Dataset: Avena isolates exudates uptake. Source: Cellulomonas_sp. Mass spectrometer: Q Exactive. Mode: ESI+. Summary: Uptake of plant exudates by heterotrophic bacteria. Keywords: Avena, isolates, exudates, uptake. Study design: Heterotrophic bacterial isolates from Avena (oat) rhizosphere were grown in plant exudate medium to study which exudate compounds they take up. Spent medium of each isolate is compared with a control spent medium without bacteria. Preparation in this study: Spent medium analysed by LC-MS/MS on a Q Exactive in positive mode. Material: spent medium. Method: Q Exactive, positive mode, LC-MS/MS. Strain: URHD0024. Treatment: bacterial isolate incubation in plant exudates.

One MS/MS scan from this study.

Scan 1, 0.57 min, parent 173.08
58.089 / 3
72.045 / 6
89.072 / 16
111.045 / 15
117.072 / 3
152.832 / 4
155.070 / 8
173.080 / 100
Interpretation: Low-mass fragments fit 111.045 C6H7O2+. No confident formula. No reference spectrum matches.
